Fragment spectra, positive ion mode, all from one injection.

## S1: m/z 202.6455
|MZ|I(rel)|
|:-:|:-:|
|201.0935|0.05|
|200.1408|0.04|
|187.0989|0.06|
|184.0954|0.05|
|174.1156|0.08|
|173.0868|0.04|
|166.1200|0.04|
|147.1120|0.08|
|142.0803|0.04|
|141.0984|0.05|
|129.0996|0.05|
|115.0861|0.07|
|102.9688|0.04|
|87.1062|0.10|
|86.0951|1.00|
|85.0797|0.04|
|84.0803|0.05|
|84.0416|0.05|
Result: No formula scored well. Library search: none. RT = 0.6 min

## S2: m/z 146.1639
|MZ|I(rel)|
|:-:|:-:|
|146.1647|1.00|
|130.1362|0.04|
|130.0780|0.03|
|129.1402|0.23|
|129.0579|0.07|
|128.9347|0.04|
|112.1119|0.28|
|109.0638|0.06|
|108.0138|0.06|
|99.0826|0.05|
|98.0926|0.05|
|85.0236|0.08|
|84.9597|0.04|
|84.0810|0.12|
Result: No formula scored well. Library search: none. RT = 1.0 min

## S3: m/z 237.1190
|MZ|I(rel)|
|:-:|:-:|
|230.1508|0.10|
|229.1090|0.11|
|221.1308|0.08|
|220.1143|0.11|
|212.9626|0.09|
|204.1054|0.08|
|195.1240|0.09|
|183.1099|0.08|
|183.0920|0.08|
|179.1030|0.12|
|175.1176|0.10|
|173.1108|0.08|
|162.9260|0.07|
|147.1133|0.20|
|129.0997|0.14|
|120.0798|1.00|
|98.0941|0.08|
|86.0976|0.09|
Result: No formula scored well. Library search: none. RT = 1.1 min

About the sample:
Species: Homo sapiens
Instrument: maXis
Study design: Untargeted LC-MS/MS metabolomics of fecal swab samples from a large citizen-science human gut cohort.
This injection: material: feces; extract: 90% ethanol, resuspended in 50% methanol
Dataset: AmericanGut3K dataset
Tags: Fecal
